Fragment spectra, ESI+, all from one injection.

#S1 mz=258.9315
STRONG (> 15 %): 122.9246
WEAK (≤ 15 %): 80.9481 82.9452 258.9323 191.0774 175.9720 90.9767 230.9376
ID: Reads as inorganic or metal-containing ion. Estimated probability 0.65. Retention time: 0.6 min.

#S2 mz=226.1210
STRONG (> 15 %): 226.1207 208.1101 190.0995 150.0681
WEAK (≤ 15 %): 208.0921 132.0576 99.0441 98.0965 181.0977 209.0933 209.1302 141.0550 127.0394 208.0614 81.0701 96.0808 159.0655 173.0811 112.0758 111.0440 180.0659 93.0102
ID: Ranked ion formulas (unconfirmed): C8H21NO4P+, score 0.47. Neutral losses: H2O to 208.1101, 2 H2O to 190.0995. Low-mass fragments fit 98.0965 C6H12N+. Retention time: 0.9 min.

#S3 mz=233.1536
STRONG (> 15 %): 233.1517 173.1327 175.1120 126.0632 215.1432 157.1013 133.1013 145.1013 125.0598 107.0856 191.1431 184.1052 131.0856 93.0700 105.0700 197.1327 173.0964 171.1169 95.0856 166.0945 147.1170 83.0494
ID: Neutral losses: H2O to 215.1432, 2 H2O to 197.1327, C2H2O to 191.1431, C2H4O2 to 173.1327. Low-mass fragments fit 173.1327 C13H17+, 171.1169 C13H15+, 157.1013 C12H13+, 147.1170 C11H15+, 145.1013 C11H13+, 131.0856 C10H11+, 125.0598 C7H9O2+, 107.0856 C8H11+, 105.0700 C8H9+, 95.0856 C7H11+, 93.0700 C7H9+, 83.0494 C5H7O+. Retention time: 4.3 min.

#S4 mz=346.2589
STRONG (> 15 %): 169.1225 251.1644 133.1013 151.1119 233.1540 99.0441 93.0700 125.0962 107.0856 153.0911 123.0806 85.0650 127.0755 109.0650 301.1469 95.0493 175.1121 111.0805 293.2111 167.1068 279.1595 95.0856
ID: C18H36NO5+; most likely C18H32O5 as [M+NH4]+. No structure assigned. Estimated probability 0.81. Retention time: 6.8 min.
Peaks:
- 293.2111 C18H29O3+ (2 H2O + NH3 lost)
- 251.1644 C15H23O3+ (C3H13NO2 lost)
- 233.1540 C15H21O2+ (C3H15NO3 lost)
- 175.1121 C12H15O+ (C6H21NO4 lost)
- 169.1225 C10H17O2+ (C8H19NO3 lost)
- 167.1068 C10H15O2+ (C8H21NO3 lost)
- 153.0911 C9H13O2+ (C9H23NO3 lost)
- 151.1119 C10H15O+ (C8H21NO4 lost)
- 127.0755 C7H11O2+
- 125.0962 C8H13O+
- 111.0805 C7H11O+
- 109.0650 C7H9O+
- 107.0856 C8H11+
- 99.0441 C5H7O2+
- 95.0856 C7H11+
- 95.0493 C6H7O+
- 93.0700 C7H9+
- 85.0650 C5H9O+

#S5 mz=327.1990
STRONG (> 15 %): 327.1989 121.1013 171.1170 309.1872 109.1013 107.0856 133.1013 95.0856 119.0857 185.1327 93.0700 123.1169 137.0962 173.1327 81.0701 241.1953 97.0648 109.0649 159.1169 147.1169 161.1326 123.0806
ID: Ion formula probably C18H31O3S+. Estimated probability 0.72. Retention time: 7.7 min.
Peaks:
- 327.1989 C18H31O3S+ (precursor)
- 241.1953 C18H25+ (H6O3S lost)
- 173.1327 C13H17+ (C5H14O3S lost)
- 171.1170 C13H15+ (C5H16O3S lost)
- 161.1326 C12H17+ (C6H14O3S lost)
- 159.1169 C12H15+ (C6H16O3S lost)
- 147.1169 C11H15+ (C7H16O3S lost)
- 137.0962 C9H13O+ (C9H18O2S lost)
- 123.1169 C9H15+
- 119.0857 C9H11+
- 109.1013 C8H13+
- 109.0649 C7H9O+
- 107.0856 C8H11+
- 97.0648 C6H9O+
- 95.0856 C7H11+
- 93.0700 C7H9+
- 81.0701 C6H9+

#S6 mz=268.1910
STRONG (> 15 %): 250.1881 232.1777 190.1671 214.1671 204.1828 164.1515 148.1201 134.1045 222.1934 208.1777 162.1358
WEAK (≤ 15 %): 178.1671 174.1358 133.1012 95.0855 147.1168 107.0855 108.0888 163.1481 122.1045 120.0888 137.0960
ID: Ion formula probably C15H26NO3+. Much of the strong signal is not assigned to this ion. Retention time: 8.3 min.

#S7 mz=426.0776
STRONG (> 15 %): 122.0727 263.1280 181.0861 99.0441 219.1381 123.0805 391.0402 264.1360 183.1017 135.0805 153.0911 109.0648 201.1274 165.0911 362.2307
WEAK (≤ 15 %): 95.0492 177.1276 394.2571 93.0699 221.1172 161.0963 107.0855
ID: Ranked ion formulas (unconfirmed): C12H22NNaO12P+, score 0.29; C19H21ClNO6S+, score 0.20. Neutral losses: H2O + NH3 to 391.0402. Low-mass fragments fit 165.0911 C10H13O2+, 153.0911 C9H13O2+, 135.0805 C9H11O+, 109.0648 C7H9O+, 107.0855 C8H11+, 99.0441 C5H7O2+, 95.0492 C6H7O+, 93.0699 C7H9+. Retention time: 9.0 min.

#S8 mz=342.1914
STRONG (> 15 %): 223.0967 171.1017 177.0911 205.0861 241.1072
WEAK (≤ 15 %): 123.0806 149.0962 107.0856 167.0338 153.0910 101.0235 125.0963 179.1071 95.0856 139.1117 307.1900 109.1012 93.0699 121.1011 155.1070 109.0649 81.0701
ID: C17H28NO6+; most likely C17H24O6 as [M+NH4]+. No structure assigned. Estimated probability 0.90. Retention time: 9.0 min.
Peaks:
- 241.1072 C12H17O5+ (C5H11NO lost)
- 223.0967 C12H15O4+ (C5H13NO2 lost)
- 179.1071 C11H15O2+ (C6H13NO4 lost)
- 177.0911 C11H13O2+ (C6H15NO4 lost)
- 171.1017 C9H15O3+ (C8H13NO3 lost)
- 167.0338 C8H7O4+ (C9H21NO2 lost)
- 155.1070 C9H15O2+ (C8H13NO4 lost)
- 153.0910 C9H13O2+ (C8H15NO4 lost)
- 149.0962 C10H13O+ (C7H15NO5 lost)
- 139.1117 C9H15O+
- 125.0963 C8H13O+
- 109.1012 C8H13+
- 109.0649 C7H9O+
- 107.0856 C8H11+
- 101.0235 C4H5O3+
- 95.0856 C7H11+
- 93.0699 C7H9+
- 81.0701 C6H9+

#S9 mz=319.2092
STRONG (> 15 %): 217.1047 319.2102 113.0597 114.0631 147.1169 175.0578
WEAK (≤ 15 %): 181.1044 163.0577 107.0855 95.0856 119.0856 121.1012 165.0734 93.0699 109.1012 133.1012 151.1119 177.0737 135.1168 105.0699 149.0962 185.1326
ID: Low-mass fragments fit 151.1119 C10H15O+, 149.0962 C10H13O+, 147.1169 C11H15+, 135.1168 C10H15+, 119.0856 C9H11+, 113.0597 C6H9O2+, 109.1012 C8H13+, 107.0855 C8H11+, 105.0699 C8H9+, 95.0856 C7H11+, 93.0699 C7H9+. Retention time: 9.2 min.

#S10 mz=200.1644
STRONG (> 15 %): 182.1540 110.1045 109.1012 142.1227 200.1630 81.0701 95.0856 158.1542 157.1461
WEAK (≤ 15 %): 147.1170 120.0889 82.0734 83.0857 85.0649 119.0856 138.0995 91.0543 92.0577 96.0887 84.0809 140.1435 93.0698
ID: Ion formula probably C11H22NO2+. Estimated probability 0.84. Retention time: 9.3 min.
Peaks:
- 200.1630 C11H22NO2+ (precursor)
- 182.1540 C11H20NO+ (H2O lost)
- 158.1542 C9H20NO+ (C2H2O lost)
- 147.1170 C11H15+ (2 H2O + NH3 lost)
- 142.1227 C8H16NO+ (C3H6O lost)
- 140.1435 C9H18N+ (C2H4O2 lost)
- 119.0856 C9H11+ (C2H11NO2 lost)
- 109.1012 C8H13+ (C3H9NO2 lost)
- 95.0856 C7H11+ (C4H11NO2 lost)
- 93.0698 C7H9+ (C4H13NO2 lost)
- 91.0543 C7H7+ (C4H15NO2 lost)
- 85.0649 C5H9O+ (C6H13NO lost)
- 84.0809 C5H10N+ (C6H12O2 lost)
- 83.0857 C6H11+ (C5H11NO2 lost)
- 81.0701 C6H9+ (C5H13NO2 lost)

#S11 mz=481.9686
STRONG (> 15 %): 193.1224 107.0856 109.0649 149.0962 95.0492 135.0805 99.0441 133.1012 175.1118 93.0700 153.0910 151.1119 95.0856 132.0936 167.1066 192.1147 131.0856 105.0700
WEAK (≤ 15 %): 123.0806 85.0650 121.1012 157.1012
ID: Low-mass fragments fit 157.1012 C12H13+, 151.1119 C10H15O+, 149.0962 C10H13O+, 135.0805 C9H11O+, 131.0856 C10H11+, 109.0649 C7H9O+, 107.0856 C8H11+, 105.0700 C8H9+, 99.0441 C5H7O2+, 95.0856 C7H11+, 95.0492 C6H7O+, 93.0700 C7H9+, 85.0650 C5H9O+. Retention time: 9.6 min.

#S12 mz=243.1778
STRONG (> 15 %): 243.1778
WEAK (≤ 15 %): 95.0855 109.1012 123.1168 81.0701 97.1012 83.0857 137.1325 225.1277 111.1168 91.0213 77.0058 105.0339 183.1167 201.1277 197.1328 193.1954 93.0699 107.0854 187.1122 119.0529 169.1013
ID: C14H27OS+; most likely C14H26OS as [M+H]+. No structure assigned. Estimated probability 0.75. Retention time: 9.6 min.
Peaks:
- 243.1778 C14H27OS+ (precursor)
- 193.1954 C14H25+ (H2OS lost)
- 137.1325 C10H17+ (C4H10OS lost)
- 123.1168 C9H15+ (C5H12OS lost)
- 119.0529 C5H11OS+ (C9H16 lost)
- 111.1168 C8H15+ (C6H12OS lost)
- 109.1012 C8H13+ (C6H14OS lost)
- 107.0854 C8H11+ (C6H16OS lost)
- 97.1012 C7H13+ (C7H14OS lost)
- 95.0855 C7H11+ (C7H16OS lost)
- 93.0699 C7H9+ (C7H18OS lost)
- 91.0213 C3H7OS+ (C11H20 lost)
- 83.0857 C6H11+ (C8H16OS lost)
- 81.0701 C6H9+ (C8H18OS lost)
- 77.0058 C2H5OS+ (C12H22 lost)

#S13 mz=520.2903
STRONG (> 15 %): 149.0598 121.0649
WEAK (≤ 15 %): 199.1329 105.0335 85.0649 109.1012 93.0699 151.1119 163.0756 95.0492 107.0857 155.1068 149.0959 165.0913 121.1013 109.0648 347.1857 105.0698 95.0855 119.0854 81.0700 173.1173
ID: Ion formula probably C28H42NO8+. Estimated probability 0.63. Retention time: 10.4 min.
Peaks:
- 199.1329 C11H19O3+
- 165.0913 C10H13O2+
- 163.0756 C10H11O2+
- 155.1068 C9H15O2+
- 151.1119 C10H15O+
- 149.0959 C10H13O+
- 149.0598 C9H9O2+
- 121.0649 C8H9O+
- 109.1012 C8H13+
- 107.0857 C8H11+
- 105.0335 C7H5O+
- 95.0492 C6H7O+
- 93.0699 C7H9+
- 85.0649 C5H9O+

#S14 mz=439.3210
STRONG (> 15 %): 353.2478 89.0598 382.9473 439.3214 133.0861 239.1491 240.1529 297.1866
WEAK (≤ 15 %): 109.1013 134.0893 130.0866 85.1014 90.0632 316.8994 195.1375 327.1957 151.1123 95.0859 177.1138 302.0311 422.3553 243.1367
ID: Composition C29H43O3+; not identified further. This scan alone may not settle the call. Estimated probability 0.95. Retention time: 11.3 min.
Peaks:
- 439.3214 C29H43O3+ (precursor)
- 353.2478 C24H33O2+ (C5H10O lost)
- 327.1957 C21H27O3+ (C8H16 lost)
- 195.1375 C12H19O2+
- 151.1123 C10H15O+
- 109.1013 C8H13+
- 95.0859 C7H11+
- 85.1014 C6H13+

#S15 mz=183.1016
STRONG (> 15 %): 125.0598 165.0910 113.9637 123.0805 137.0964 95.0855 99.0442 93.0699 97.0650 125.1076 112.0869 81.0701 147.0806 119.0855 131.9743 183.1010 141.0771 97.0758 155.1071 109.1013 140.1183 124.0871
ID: C10H15O3+; most likely C10H14O3 as [M+H]+. No structure assigned. Estimated probability 0.80. Retention time: 11.6 min.
Peaks:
- 183.1010 C10H15O3+ (precursor)
- 165.0910 C10H13O2+ (H2O lost)
- 155.1071 C9H15O2+ (CO lost)
- 147.0806 C10H11O+ (2 H2O lost)
- 137.0964 C9H13O+ (CH2O2 lost)
- 125.0598 C7H9O2+ (C3H6O lost)
- 119.0855 C9H11+ (CH2O2 + H2O lost)
- 109.1013 C8H13+ (C2H2O3 lost)
- 99.0442 C5H7O2+ (C5H8O lost)
- 97.0650 C6H9O+ (C4H6O2 lost)
- 95.0855 C7H11+ (C3H4O3 lost)
- 93.0699 C7H9+ (C3H6O3 lost)
- 81.0701 C6H9+ (C4H6O3 lost)

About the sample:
Source given for the study: environmental samples
Acquired on: Q Exactive
Study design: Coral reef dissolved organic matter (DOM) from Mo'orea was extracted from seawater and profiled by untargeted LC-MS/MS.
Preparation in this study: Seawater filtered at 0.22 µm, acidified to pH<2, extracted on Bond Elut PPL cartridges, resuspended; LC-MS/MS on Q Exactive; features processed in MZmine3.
Material: seawater DOM (PPL extract)
Setting: coral reef, Mo'orea
Method: Q Exactive LC-MS/MS, PPL extract
Project: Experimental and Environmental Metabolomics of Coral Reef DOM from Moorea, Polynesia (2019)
